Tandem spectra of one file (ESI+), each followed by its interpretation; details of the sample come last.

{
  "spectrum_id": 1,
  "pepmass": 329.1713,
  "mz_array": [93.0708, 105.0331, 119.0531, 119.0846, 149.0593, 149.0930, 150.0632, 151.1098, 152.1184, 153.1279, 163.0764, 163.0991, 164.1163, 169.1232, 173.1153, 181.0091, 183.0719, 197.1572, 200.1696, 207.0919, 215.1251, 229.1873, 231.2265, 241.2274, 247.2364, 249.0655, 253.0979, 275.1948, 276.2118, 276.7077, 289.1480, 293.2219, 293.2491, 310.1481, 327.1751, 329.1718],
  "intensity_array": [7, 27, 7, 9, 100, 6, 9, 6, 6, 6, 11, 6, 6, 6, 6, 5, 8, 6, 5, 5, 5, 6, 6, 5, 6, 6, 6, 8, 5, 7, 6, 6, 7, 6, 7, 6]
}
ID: Tentative composition C20H25O4+. This scan alone may not settle the call. RT = 344 s.
Annotated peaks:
93.0708: C7H9+
105.0331: C7H5O+
119.0846: C9H11+
149.0593: C9H9O2+ loss of C11H16O2
151.1098: C10H15O+ loss of C10H10O3
153.1279: C10H17O+ loss of C10H8O3
169.1232: C10H17O2+ loss of C10H8O2
173.1153: C9H17O3+ loss of C11H8O
215.1251: C11H19O4+ loss of C9H6
329.1718: C20H25O4+ (precursor)

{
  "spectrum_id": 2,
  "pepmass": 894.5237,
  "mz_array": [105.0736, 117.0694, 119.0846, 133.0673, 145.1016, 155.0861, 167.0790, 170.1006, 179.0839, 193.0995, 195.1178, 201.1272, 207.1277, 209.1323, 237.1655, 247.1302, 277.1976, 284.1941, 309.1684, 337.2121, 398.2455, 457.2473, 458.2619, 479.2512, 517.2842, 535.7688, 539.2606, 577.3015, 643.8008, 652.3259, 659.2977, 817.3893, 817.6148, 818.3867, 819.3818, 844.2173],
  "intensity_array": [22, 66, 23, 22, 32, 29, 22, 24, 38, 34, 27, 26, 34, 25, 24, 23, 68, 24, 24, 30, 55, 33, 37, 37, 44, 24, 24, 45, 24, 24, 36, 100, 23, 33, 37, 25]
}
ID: Tentative composition C47H76NO15+. RT = 345 s.
Annotated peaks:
117.0694: C9H9+
119.0846: C9H11+
145.1016: C11H13+
155.0861: C12H11+
179.0839: C14H11+
193.0995: C15H13+
195.1178: C15H15+
201.1272: C14H17O+
209.1323: C16H17+
237.1655: C11H25O5+
247.1302: C15H19O3+
277.1976: C14H29O5+
309.1684: C17H25O5+
337.2121: C23H29O2+
398.2455: C28H32NO+
457.2473: C34H33O+
517.2842: C22H45O13+
539.2606: C24H43O13+
652.3259: C33H50NO12+
Structure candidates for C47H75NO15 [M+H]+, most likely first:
CC1C=CC=CC=CC=CC=CC=CC=CC(OC2OC(C)C(O)C(N)C2O)CC2OC(O)(CC(O)C(O)CCC(O)CC(O)CC(O)CC(=O)OC(C)C(C)C1O)CC(O)C2C (38%)
CC1C=CC=CC=CC=CC=CC=CC=CC(OC2OC(C)C(O)C(N)C2O)CC2OC(O)(CC(O)CC(O)C(O)CCC(O)CC(O)CC(=O)OC(C)C(C)C1O)CC(O)C2C (4%)
none of these (58%)

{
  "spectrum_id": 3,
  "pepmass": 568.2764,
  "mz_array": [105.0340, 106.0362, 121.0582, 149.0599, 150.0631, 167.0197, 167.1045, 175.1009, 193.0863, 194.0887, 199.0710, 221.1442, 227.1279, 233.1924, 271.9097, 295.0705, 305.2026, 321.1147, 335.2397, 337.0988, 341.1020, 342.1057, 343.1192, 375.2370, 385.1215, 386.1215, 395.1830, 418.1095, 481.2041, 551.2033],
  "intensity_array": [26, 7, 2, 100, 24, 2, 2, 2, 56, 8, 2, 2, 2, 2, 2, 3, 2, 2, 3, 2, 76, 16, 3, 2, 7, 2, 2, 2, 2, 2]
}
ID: Tentative composition C28H42NO11+. RT = 360 s.
Annotated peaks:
105.0340: C7H5O+
149.0599: C9H9O2+
193.0863: C11H13O3+
341.1020: C12H21O11+

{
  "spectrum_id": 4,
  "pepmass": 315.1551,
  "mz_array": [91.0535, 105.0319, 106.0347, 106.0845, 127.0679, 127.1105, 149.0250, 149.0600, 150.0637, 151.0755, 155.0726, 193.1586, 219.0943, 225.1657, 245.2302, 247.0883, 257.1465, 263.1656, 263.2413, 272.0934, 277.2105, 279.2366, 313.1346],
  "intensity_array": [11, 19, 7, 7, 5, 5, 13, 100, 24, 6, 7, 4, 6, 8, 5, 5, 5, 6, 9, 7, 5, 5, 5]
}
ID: Tentative composition C17H24NaO4+. RT = 373 s.
Annotated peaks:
91.0535: C7H7+
127.1105: C8H15O+ loss of C9H9NaO3
149.0600: C9H9O2+ loss of C8H15NaO2
151.0755: C9H11O2+ loss of C8H13NaO2
193.1586: C13H21O+ loss of C4H3NaO3
263.1656: C16H23O3+ loss of CHNaO
Structure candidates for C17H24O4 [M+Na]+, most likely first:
2-octanoyloxyethyl benzoate, CCCCCCCC(=O)OCCOC(=O)c1ccccc1 (18%)
2-(2-ethylhexanoyloxy)ethyl benzoate, CCCCC(CC)C(=O)OCCOC(=O)c1ccccc1 (5%)
none of these (77%)

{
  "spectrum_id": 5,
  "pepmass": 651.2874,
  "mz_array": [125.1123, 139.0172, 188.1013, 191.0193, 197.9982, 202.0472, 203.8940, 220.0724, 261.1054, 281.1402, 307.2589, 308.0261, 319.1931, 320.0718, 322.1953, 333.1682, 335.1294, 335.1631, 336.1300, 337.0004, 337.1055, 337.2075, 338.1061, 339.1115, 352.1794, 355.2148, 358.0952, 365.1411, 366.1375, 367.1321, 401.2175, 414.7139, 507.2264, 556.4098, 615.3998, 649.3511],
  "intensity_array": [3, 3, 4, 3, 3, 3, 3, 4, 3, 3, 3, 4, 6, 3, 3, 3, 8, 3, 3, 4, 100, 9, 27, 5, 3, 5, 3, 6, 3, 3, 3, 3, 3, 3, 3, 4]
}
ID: Tentative composition C38H44NaO8+. This ion alone may not settle the call. RT = 373 s.
Annotated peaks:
335.1294: C21H19O4+

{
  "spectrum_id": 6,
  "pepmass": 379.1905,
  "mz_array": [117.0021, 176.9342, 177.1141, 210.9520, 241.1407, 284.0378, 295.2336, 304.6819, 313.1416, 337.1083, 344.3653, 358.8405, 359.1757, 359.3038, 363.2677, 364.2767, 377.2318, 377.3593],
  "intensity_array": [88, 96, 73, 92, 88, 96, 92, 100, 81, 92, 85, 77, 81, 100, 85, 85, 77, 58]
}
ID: Tentative composition C22H28NaO4+. This ion alone may not settle the call. RT = 382 s

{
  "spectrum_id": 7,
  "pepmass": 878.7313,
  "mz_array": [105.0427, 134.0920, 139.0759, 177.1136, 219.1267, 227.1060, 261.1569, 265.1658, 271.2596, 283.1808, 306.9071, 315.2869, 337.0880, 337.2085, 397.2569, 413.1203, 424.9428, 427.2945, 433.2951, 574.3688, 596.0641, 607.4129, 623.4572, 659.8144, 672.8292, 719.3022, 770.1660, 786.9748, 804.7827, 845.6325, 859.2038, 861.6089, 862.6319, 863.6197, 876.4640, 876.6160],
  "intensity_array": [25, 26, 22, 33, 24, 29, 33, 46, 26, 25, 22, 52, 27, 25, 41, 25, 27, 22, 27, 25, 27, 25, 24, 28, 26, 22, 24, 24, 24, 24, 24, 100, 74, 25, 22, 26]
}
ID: Tentative composition C56H96NO6+. This scan alone may not settle the call. RT = 392 s

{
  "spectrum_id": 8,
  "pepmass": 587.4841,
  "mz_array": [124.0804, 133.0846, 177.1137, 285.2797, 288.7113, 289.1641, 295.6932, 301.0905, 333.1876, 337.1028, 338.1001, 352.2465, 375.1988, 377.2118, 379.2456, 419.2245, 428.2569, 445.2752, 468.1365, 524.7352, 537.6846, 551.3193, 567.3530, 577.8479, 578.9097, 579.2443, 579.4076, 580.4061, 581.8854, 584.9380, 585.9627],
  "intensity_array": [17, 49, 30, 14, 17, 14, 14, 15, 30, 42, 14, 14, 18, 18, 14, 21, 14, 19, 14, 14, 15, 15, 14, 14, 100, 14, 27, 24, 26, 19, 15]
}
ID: Tentative composition C34H67O7+. This scan alone may not settle the call. RT = 424 s

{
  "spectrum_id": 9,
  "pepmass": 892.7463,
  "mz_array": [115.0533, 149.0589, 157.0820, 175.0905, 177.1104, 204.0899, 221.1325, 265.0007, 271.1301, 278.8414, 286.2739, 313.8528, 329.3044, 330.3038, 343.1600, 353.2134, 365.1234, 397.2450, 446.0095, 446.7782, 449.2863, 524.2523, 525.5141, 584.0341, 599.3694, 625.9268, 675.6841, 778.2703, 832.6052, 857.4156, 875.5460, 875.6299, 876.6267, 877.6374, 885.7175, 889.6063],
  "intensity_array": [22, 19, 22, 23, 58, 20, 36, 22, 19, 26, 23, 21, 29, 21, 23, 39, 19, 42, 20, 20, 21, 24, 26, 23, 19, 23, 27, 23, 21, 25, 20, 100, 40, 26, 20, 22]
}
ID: Tentative composition C57H98NO6+. This scan alone may not settle the call. RT = 430 s

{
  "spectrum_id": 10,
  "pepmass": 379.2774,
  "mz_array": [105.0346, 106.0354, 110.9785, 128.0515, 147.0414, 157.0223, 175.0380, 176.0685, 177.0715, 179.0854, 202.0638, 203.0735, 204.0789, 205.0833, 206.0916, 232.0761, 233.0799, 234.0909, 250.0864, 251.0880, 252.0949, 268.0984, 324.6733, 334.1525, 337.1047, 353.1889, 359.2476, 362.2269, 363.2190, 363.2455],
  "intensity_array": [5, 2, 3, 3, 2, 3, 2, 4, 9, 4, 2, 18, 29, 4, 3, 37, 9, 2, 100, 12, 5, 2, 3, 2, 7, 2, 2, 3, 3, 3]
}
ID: Tentative composition C21H40NaO4+. This ion alone may not settle the call. Much of the strong signal is not assigned to this ion. RT = 440 s

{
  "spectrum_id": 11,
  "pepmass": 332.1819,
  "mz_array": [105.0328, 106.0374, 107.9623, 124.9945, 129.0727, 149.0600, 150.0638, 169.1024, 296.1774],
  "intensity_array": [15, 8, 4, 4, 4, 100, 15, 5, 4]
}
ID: Tentative composition C19H26NO4+. This scan alone may not settle the call. RT = 495 s.
Annotated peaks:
105.0328: C7H5O+
149.0600: C9H9O2+ loss of C10H17NO2

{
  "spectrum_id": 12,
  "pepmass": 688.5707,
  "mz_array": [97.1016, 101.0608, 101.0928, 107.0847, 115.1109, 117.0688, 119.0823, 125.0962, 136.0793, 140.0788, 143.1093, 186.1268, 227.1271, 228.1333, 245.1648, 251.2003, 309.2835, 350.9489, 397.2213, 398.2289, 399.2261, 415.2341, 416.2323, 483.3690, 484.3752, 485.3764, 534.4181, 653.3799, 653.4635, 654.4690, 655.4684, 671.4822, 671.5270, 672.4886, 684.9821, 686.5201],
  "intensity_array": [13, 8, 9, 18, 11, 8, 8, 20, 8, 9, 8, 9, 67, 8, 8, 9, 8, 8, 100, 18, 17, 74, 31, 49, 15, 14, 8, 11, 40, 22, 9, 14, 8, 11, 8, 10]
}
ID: C39H78NO8+; most likely C39H74O8 as [M+NH4]+. No structure assigned. Much of the strong signal is not assigned to this ion. RT = 495 s

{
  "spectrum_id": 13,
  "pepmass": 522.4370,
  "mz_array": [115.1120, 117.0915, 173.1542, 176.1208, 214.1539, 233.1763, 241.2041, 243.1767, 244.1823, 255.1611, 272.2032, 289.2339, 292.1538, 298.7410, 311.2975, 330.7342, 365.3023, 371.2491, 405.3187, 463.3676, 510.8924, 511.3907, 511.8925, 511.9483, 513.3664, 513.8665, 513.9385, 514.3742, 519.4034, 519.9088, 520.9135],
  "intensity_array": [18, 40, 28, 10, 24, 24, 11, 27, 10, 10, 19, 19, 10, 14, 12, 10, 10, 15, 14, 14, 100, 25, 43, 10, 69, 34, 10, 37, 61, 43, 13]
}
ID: Tentative composition C28H60NO7+. This scan alone may not settle the call. RT = 497 s

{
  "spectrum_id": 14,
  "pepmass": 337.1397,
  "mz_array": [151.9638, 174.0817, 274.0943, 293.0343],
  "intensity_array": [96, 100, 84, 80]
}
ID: Tentative composition C19H22NaO4+. This ion alone may not settle the call. RT = 522 s

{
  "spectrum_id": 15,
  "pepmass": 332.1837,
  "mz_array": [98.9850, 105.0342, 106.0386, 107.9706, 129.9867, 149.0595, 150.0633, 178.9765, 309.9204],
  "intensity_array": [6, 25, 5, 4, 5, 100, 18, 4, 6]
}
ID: Tentative composition C19H26NO4+. This scan alone may not settle the call. RT = 544 s.
Annotated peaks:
105.0342: C7H5O+
149.0595: C9H9O2+ loss of C10H17NO2

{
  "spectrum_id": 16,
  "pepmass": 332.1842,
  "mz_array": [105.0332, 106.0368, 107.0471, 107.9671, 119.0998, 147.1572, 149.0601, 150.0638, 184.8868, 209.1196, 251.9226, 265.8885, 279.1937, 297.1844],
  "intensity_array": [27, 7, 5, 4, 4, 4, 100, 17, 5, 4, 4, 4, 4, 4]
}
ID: Tentative composition C19H26NO4+. This scan alone may not settle the call. RT = 570 s.
Annotated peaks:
105.0332: C7H5O+
107.0471: C7H7O+
149.0601: C9H9O2+ loss of C10H17NO2

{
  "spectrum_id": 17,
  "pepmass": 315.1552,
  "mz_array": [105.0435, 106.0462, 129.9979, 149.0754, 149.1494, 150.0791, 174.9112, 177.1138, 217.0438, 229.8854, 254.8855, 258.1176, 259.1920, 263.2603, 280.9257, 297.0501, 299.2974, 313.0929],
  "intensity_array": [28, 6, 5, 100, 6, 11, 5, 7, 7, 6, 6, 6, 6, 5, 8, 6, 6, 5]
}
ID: Tentative composition C19H23O4+. This scan alone may not settle the call. Much of the strong signal is not assigned to this ion. RT = 601 s

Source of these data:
Organism or sample type: Homo sapiens
Instrument: maXis
Preparation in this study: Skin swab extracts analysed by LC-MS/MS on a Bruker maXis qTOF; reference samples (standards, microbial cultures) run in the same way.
Run details: material: skin swab
Title: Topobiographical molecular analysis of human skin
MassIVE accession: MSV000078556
